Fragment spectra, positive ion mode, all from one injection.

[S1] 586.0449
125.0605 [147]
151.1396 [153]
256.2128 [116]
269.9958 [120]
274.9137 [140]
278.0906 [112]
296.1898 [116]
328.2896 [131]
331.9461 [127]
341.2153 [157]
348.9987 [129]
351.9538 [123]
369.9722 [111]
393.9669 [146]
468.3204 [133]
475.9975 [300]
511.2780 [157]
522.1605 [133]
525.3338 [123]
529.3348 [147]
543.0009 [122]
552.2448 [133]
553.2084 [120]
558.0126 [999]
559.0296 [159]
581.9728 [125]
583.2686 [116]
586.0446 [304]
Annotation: Losses from the precursor: C2H4 to 558.0126. Small ions: 125.0605 C7H9O2+. tR 364 s.

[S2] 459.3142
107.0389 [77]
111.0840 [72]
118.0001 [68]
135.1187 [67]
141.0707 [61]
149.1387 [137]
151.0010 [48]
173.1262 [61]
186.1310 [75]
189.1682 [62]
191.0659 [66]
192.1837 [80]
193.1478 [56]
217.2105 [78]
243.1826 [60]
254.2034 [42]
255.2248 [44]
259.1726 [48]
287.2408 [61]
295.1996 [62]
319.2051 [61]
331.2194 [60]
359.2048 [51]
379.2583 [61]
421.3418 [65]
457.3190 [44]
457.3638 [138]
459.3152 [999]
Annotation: Small ions: 149.1387 C5H17N4O+, 141.0707 C11H9+. tR 448 s.

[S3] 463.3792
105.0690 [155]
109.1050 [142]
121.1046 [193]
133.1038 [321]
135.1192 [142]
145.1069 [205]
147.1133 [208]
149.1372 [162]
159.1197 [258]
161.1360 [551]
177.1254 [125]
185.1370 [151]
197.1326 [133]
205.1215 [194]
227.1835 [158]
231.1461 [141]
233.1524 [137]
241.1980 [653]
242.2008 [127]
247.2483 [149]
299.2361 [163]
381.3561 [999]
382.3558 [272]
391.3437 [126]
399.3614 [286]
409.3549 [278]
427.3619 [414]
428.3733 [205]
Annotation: Best ion formula, uncertain: C29H51O4+. Some main peaks are unassigned, so the spectrum may be mixed. tR 492 s.

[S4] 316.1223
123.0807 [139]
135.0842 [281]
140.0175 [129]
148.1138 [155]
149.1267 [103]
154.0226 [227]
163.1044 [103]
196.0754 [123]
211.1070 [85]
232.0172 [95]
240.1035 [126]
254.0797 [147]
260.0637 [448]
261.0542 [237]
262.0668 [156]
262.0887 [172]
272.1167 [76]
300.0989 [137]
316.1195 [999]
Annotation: Ion formula C17H19ClN3O+; adduct and structure open. This scan alone may not settle the call. Some main peaks are unassigned, so the spectrum may be mixed. tR 496 s.

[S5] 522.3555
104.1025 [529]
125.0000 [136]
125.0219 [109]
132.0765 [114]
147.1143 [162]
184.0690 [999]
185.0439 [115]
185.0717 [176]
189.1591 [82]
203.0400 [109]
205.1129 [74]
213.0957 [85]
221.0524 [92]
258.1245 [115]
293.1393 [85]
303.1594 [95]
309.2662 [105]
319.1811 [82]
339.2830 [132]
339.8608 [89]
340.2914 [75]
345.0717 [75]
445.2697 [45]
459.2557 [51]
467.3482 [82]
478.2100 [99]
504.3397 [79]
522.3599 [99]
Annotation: Ion formula C26H53NO7P+; adduct and structure open. tR 372 s.

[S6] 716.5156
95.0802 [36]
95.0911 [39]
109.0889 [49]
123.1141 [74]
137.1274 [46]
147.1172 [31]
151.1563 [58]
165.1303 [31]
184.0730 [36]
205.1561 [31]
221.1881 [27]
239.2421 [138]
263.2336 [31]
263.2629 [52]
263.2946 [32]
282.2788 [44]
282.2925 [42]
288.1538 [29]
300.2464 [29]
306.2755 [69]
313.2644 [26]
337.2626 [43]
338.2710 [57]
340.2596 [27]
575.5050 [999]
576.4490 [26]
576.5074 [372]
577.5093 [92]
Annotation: Tentatively the lipid PE 34:2 (C39H74NO8P, [M+H]+). This scan alone may not settle the call. tR 475 s.
Peaks:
  m/z 575.5050 C37H67O4+
  m/z 338.2710 C20H36NO3+
  m/z 282.2788 C18H36NO+

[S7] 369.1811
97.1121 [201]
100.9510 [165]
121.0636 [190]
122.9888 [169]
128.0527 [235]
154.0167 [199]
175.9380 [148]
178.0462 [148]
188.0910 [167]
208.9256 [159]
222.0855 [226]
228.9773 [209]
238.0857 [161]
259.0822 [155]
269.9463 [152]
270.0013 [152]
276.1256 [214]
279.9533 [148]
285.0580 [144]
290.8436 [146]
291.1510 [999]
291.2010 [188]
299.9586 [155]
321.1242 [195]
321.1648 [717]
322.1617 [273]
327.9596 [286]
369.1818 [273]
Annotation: Ion C21H25N2O4+, likely [M+H]+ of C21H24N2O4; structure open. Some main peaks are unassigned, so the spectrum may be mixed. tR 195 s.

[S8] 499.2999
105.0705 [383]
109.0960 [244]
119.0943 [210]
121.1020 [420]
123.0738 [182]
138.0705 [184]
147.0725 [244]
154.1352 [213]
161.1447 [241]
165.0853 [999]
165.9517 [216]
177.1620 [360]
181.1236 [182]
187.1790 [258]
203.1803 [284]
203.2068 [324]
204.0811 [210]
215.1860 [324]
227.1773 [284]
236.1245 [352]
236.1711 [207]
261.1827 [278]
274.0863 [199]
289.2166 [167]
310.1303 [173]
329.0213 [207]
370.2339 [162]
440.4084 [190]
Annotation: Small ions: 121.1020 C9H13+, 105.0705 C8H9+. tR 453 s.

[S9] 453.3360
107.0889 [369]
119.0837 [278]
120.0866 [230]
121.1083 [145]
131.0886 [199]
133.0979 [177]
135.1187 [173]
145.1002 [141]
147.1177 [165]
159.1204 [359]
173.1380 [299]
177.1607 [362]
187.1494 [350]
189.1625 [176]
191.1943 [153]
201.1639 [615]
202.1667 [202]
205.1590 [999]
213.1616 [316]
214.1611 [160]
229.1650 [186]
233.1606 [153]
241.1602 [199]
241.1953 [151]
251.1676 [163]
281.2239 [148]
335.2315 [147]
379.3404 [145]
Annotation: Ion formula C30H45O3+; adduct and structure open. Some main peaks are unassigned, so the spectrum may be mixed. tR 323 s.

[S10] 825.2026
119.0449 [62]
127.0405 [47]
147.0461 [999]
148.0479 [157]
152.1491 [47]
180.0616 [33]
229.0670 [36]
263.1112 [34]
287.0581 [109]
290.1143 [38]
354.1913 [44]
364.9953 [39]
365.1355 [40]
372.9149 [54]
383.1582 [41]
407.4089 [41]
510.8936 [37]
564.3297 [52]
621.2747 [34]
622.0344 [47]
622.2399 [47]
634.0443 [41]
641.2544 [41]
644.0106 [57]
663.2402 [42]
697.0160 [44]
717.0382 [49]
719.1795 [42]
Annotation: Ion C43H37O17+, likely [M+H]+ of C43H36O17; structure open. Some main peaks are unassigned, so the spectrum may be mixed. tR 322 s.

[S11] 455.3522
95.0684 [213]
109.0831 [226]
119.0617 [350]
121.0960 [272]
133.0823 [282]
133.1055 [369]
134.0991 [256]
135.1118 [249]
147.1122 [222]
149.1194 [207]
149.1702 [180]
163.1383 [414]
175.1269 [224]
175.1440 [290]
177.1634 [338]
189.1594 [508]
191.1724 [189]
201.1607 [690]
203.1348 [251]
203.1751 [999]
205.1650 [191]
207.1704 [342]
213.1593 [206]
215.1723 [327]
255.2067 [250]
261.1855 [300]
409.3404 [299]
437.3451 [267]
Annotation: Ion formula C30H47O3+; adduct and structure open. This scan alone may not settle the call. Some main peaks are unassigned, so the spectrum may be mixed. tR 374 s.

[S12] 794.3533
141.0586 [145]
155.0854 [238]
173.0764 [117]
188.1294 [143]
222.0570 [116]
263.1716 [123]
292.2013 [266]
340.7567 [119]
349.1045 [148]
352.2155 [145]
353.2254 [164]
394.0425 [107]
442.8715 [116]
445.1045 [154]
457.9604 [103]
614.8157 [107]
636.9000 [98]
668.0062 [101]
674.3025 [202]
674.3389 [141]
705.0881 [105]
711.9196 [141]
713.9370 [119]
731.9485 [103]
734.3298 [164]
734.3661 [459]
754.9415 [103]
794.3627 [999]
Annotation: Losses from the precursor: C2H4O2 to 734.3298. Small ions: 155.0854 C12H11+. tR 348 s.

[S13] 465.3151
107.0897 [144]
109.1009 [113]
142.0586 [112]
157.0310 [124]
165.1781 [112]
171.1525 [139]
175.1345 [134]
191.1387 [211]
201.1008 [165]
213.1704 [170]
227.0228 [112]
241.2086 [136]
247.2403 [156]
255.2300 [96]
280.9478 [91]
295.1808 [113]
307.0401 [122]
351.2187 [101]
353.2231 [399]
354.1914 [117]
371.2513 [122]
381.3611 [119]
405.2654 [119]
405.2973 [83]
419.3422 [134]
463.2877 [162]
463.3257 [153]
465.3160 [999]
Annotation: Losses from the precursor: C2H4O2 to 405.2973. Small ions: 109.1009 C8H13+. tR 494 s.

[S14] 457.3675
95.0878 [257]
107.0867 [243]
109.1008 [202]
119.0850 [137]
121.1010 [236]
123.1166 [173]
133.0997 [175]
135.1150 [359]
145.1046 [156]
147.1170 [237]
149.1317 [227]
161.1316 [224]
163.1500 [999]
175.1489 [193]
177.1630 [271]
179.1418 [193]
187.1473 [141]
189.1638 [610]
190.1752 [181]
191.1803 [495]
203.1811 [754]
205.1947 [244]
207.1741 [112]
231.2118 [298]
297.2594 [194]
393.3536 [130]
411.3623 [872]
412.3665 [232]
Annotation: Ion C30H49O3+, likely [M+H]+ of C30H48O3; structure open. Likely class: Prenol lipids. tR 435 s.
Chance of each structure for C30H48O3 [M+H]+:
  Oleanolic acid, CC1(C)CCC2(C(=O)O)CCC3(C)C(=CCC4C5(C)CCC(O)C(C)(C)C5CCC43C)C2C1, p=0.30
  Ursolic acid, CC1CCC2(C(=O)O)CCC3(C)C(=CCC4C5(C)CCC(O)C(C)(C)C5CCC43C)C2C1C, p=0.15
  CC(C)=C1CCC2(C(=O)O)CCC3(C)C(CCC4C5(C)CCC(O)C(C)(C)C5CCC43C)C12, p=0.08
  28-oxoallobetulin, CC1(C)CCC23CCC4(C)C(CCC5C6(C)CCC(O)C(C)(C)C6CCC54C)C2C1OC3=O, p=0.04
  Maprounic acid, CC1(C)CCC2(C(=O)O)CC=C3C(C)(CCC4C3(C)CCC3C(C)(C)C(O)CCC43C)C2C1, p=0.03
  other, p=0.40
Peaks:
  m/z 411.3623 C29H47O+ loss of CH2O2
  m/z 393.3536 C29H45+ loss of CH2O2 + H2O
  m/z 297.2594 C22H33+
  m/z 231.2118 C17H27+
  m/z 207.1741 C14H23O+
  m/z 205.1947 C15H25+
  m/z 203.1811 C15H23+
  m/z 191.1803 C14H23+
  m/z 189.1638 C14H21+
  m/z 187.1473 C14H19+
  m/z 179.1418 C12H19O+
  m/z 177.1630 C13H21+
  m/z 175.1489 C13H19+
  m/z 161.1316 C12H17+
  m/z 149.1317 C11H17+
  m/z 147.1170 C11H15+
  m/z 123.1166 C9H15+
  m/z 121.1010 C9H13+
  m/z 119.0850 C9H11+
  m/z 109.1008 C8H13+
  m/z 107.0867 C8H11+

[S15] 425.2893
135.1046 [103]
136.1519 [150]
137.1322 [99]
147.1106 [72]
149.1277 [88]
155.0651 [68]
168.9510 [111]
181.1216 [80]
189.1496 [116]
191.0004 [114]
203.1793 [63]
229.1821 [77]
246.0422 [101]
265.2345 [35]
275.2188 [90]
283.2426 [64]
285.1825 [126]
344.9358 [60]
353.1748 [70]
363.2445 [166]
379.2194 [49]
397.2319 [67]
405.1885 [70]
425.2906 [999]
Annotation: Small ions: 149.1277 C6H17N2O2+, 137.1322 C10H17+. tR 452 s.

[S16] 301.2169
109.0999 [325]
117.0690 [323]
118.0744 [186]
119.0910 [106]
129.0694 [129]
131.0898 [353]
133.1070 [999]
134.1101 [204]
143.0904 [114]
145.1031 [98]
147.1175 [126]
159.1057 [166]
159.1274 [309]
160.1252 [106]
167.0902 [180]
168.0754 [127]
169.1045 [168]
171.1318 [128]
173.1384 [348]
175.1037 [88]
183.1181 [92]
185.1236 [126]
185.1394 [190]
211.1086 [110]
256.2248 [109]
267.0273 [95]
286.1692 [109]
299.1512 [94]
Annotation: Best ion formula, uncertain: C20H29O2+. This scan alone may not settle the call. Some main peaks are unassigned, so the spectrum may be mixed. tR 400 s.

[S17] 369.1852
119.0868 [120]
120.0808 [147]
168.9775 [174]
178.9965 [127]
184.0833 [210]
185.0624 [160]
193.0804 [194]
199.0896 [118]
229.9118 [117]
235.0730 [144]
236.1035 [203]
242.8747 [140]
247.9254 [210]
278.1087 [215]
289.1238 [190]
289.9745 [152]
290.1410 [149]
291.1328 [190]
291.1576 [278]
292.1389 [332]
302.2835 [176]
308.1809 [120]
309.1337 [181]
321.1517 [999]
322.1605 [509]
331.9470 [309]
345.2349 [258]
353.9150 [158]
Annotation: Small ions: 120.0808 C8H10N+, 119.0868 C9H11+. tR 195 s.

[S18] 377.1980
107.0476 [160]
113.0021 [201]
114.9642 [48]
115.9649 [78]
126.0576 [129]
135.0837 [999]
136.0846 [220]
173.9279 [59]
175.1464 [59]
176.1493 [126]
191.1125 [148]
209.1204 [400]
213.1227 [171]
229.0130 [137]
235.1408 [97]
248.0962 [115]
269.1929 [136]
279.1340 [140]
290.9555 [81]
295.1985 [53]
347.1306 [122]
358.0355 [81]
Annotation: Best ion formula, uncertain: C21H29O6+. Some main peaks are unassigned, so the spectrum may be mixed. tR 243 s.

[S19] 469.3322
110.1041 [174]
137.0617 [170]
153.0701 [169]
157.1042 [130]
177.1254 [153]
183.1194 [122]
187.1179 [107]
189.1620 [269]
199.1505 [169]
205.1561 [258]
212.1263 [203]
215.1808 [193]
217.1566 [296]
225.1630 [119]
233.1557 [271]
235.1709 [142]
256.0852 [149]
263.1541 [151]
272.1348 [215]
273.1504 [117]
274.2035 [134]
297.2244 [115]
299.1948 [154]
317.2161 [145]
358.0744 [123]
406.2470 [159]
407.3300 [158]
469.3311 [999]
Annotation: Best ion formula, uncertain: C30H45O4+. Some main peaks are unassigned, so the spectrum may be mixed. tR 390 s.

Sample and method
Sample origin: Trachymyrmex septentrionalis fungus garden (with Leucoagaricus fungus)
Acquired on: maXis
Extract: dichloromethane-methanol 2:1
Material: fungus garden
Setting: North Carolina (colony collection site)
Health: healthy
Latitude and longitude as deposited: 34.68 N, 78.60 W
Method: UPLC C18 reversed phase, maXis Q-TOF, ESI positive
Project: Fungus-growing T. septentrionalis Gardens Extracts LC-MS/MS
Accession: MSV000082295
